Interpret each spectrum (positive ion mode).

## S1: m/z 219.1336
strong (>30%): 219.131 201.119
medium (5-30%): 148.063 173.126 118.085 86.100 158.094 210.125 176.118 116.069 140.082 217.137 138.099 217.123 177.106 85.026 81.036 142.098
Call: Low-mass fragments fit 118.085 C5H12NO2+, 116.069 C5H10NO2+. No formula scored well. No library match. Observed at 36 s.

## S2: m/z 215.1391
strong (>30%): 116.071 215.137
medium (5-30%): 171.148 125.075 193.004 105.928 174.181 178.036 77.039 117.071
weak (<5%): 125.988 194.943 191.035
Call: Ion C10H19N2O3+, likely [M+H]+ of C10H18N2O3; structure open. Confidence 0.82. Observed at 58 s.
Candidates for C10H18N2O3 [M+H]+, with the chance of each: Valylproline, CC(C)C(N)C(=O)N1CCCC1C(=O)O 0.16; none of these 0.84

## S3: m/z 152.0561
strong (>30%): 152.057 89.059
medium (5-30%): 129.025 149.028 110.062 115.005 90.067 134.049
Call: The ion is C5H6N5O+. This scan alone may not settle the call. Observed at 49 s.

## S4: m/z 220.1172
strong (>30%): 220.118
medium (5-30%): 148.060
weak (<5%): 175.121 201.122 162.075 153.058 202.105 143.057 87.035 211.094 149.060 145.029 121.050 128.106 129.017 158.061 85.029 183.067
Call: Losses from the precursor: H2O to 202.105. Best ion formula, uncertain: C9H18NO5+. Confidence 0.73. Observed at 42 s.
Candidates for C9H17NO5 [M+H]+, with the chance of each: pantothenic acid, CC(C)(CO)C(O)C(=O)NCCC(=O)O 0.10; none of these 0.90

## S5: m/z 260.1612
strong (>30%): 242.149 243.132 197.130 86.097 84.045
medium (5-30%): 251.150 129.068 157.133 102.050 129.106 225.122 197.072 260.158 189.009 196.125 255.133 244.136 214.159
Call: Ion C11H22N3O4+, likely [M+H]+ of C11H21N3O4; structure open. This scan alone may not settle the call. Confidence 0.93. Observed at 72 s.
Candidates for C11H21N3O4 [M+H]+, with the chance of each: Gln-Ile, CCC(C)C(NC(=O)C(N)CCC(N)=O)C(=O)O 0.09; Gln-Leu, CC(C)CC(NC(=O)C(N)CCC(N)=O)C(=O)O 0.05; none of these 0.86

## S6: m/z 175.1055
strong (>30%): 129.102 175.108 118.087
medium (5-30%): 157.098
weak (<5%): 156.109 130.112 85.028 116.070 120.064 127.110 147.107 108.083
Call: Tentatively Gly-Val, CC(C)C(NC(=O)CN)C(=O)O or a related isomer (C7H14N2O3, [M+H]+). Confidence 0.54. Observed at 36 s.
Candidates for C7H14N2O3 [M+H]+, with the chance of each: Gly-Val, CC(C)C(NC(=O)CN)C(=O)O 0.31; none of these 0.69

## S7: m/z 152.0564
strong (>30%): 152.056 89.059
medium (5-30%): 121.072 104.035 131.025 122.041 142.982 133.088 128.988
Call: The ion is C5H6N5O+. This scan alone may not settle the call. Observed at 48 s.

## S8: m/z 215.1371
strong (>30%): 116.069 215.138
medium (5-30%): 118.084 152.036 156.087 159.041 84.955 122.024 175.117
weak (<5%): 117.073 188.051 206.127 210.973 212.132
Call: Ion C10H19N2O3+, likely [M+H]+ of C10H18N2O3; structure open. This scan alone may not settle the call. Confidence 0.78. Observed at 58 s.

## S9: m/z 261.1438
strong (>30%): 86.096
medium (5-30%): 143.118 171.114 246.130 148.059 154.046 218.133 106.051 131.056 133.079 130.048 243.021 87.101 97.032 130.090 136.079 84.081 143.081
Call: Low-mass fragments fit 143.118 C7H15N2O+, 86.096 C5H12N+, 84.081 C5H10N+. Tentative formulas, best first: C11H21N2O5+ (52% of fragment height). If right, neutral C11H20N2O5, [M+H]+. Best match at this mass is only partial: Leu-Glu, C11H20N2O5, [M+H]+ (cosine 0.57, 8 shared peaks). Observed at 43 s.

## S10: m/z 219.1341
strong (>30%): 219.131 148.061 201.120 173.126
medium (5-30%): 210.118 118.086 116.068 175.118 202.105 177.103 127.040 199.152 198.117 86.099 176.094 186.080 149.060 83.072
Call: Low-mass fragments fit 118.086 C5H12NO2+. No formula scored well. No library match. Observed at 39 s.

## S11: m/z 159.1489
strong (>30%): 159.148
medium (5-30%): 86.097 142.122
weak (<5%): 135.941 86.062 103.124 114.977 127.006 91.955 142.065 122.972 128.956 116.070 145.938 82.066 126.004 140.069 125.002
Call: Losses from the precursor: NH3 to 142.122. Ion C8H19N2O+, likely [M+H]+ of C8H18N2O; structure open. This scan alone may not settle the call. Confidence 0.92. Observed at 36 s.
Candidates for C8H18N2O [M+H]+, with the chance of each: C3:0 Cadaverine, CCC(=O)NCCCCCN 0.16; none of these 0.84

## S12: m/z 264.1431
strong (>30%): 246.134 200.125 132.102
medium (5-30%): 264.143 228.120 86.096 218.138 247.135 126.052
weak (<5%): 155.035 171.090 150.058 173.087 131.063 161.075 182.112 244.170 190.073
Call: Losses from the precursor: H2O to 246.134, CH2O2 to 218.138, C5H8O4 to 132.102. Ion C11H22NO6+, likely [M+H]+ of C11H21NO6; structure open. This scan alone may not settle the call. Confidence 0.92. Observed at 38 s.
Candidates for C11H21NO6 [M+H]+, with the chance of each: CC(C)CC(NCC(=O)C(O)C(O)CO)C(=O)O 0.17; CC(C)CC(NCC1(O)OCC(O)C1O)C(=O)O (in silico) 0.05; none of these 0.78

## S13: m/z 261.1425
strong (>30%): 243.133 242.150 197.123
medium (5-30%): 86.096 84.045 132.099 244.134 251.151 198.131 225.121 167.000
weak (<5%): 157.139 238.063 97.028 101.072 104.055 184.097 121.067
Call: Losses from the precursor: C5H7NO3 to 132.099. Ion C11H21N2O5+, likely [M+H]+ of C11H20N2O5; structure open. This scan alone may not settle the call. Confidence 0.89. Observed at 77 s.
Candidates for C11H20N2O5 [M+H]+, with the chance of each: gamma-Glutamylleucine, CC(C)CC(NC(=O)CCC(N)C(=O)O)C(=O)O 0.30; gamma-Glu-Ile, CCC(C)C(NC(=O)CCC(N)C(=O)O)C(=O)O 0.12; none of these 0.58

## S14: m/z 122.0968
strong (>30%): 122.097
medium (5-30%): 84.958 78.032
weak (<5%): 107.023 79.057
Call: Best ion formula, uncertain: C8H12N+. Observed at 71 s.

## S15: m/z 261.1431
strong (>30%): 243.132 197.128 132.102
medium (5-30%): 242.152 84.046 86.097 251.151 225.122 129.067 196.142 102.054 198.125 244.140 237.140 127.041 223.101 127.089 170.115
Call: Losses from the precursor: H2O to 243.132, 2 H2O to 225.122, CH2O2 + H2O to 197.128, C5H7NO3 to 132.102. Ion C11H21N2O5+, likely [M+H]+ of C11H20N2O5; structure open. This scan alone may not settle the call. Confidence 0.87. Observed at 78 s.
Candidates for C11H20N2O5 [M+H]+, with the chance of each: gamma-Glutamylleucine, CC(C)CC(NC(=O)CCC(N)C(=O)O)C(=O)O 0.30; gamma-Glu-Ile, CCC(C)C(NC(=O)CCC(N)C(=O)O)C(=O)O 0.12; none of these 0.58

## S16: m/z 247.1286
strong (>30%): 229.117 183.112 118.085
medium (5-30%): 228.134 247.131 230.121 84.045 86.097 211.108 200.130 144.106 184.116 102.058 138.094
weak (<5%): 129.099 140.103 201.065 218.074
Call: Losses from the precursor: H2O to 229.117, CH2O2 + H2O to 183.112, C5H7NO3 to 118.085. Tentatively H-glu-val-oh, CC(C)C(NC(=O)C(N)CCC(=O)O)C(=O)O or a related isomer (C10H18N2O5, [M+H]+). Class: Carboxylic acids and derivatives. Confidence 0.55. Observed at 39 s.
Candidates for C10H18N2O5 [M+H]+, with the chance of each: H-glu-val-oh, CC(C)C(NC(=O)C(N)CCC(=O)O)C(=O)O 0.55; gamma-glutamylvaline, CC(C)C(NC(=O)CCC(N)C(=O)O)C(=O)O 0.04; none of these 0.41

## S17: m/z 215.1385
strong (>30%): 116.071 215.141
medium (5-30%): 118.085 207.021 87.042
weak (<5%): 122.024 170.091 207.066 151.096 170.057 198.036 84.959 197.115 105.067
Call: Low-mass fragments fit 118.085 C5H12NO2+, 116.071 C5H10NO2+. Tentative formulas, best first: C10H19N2O3+ (41% of fragment height). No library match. Observed at 60 s.

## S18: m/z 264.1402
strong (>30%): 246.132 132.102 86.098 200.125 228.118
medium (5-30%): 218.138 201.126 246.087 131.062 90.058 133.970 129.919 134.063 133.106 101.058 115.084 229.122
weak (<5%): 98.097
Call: Losses from the precursor: 2 H2O to 228.118, CH2O2 + H2O to 200.125. No formula scored well. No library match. Observed at 37 s.

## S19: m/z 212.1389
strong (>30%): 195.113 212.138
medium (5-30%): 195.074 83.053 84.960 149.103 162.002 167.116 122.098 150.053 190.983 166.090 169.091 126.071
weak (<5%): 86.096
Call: Losses from the precursor: NH3 to 195.113. Best ion formula, uncertain: C10H18N3O2+. Confidence 0.80. Observed at 35 s.

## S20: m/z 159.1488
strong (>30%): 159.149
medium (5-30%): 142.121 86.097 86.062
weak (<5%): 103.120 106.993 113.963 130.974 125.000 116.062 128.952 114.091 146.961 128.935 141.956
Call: Losses from the precursor: NH3 to 142.121. Ion C8H19N2O+, likely [M+H]+ of C8H18N2O; structure open. This scan alone may not settle the call. Confidence 0.90. Observed at 37 s.
Candidates for C8H18N2O [M+H]+, with the chance of each: C3:0 Cadaverine, CCC(=O)NCCCCCN 0.16; none of these 0.84

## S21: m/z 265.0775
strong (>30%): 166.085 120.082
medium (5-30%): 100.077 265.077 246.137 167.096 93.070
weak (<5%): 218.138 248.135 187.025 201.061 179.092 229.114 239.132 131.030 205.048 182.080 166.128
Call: Ion C10H14N2NaO5+, likely [M+Na]+ of C10H14N2O5; structure open. Another ion of the same compound would help confirm this. Confidence 0.82. Observed at 61 s.

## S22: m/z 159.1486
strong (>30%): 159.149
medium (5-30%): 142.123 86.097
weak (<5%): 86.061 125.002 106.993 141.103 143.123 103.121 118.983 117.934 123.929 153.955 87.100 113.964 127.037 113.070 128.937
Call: Losses from the precursor: NH3 to 142.123. Ion C8H19N2O+, likely [M+H]+ of C8H18N2O; structure open. This scan alone may not settle the call. Confidence 0.92. Observed at 35 s.
Candidates for C8H18N2O [M+H]+, with the chance of each: C3:0 Cadaverine, CCC(=O)NCCCCCN 0.16; none of these 0.84

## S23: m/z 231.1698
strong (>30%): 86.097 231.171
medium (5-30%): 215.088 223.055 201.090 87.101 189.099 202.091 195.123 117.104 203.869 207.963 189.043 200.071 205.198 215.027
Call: Ion C11H23N2O3+, likely [M+H]+ of C11H22N2O3; structure open. Class: Carboxylic acids and derivatives. This scan alone may not settle the call. Confidence 0.92. Observed at 116 s.

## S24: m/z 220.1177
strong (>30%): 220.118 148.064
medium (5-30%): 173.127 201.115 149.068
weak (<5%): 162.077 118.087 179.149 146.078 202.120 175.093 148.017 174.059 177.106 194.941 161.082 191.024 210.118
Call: Ion C10H14N5O+, likely [M+H]+ of C10H13N5O; structure open. This scan alone may not settle the call. Confidence 0.83. Observed at 41 s.
Candidates for C10H13N5O [M+H]+, with the chance of each: Zeatin, CC(=CCNc1nc[nH]c2ncnc1-2)CO 0.29; none of these 0.71

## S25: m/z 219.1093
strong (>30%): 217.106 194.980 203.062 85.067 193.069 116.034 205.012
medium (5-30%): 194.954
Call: Best ion formula, uncertain: C10H16N2NaO2+. Another ion of the same compound would help confirm this. Observed at 99 s.

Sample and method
Organism: Homo sapiens
Instrument: maXis
Study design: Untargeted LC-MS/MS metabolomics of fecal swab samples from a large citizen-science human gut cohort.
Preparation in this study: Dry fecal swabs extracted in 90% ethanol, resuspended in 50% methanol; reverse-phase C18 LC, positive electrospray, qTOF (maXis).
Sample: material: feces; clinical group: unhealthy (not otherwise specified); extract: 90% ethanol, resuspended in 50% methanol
Data set: AmericanGut3K dataset
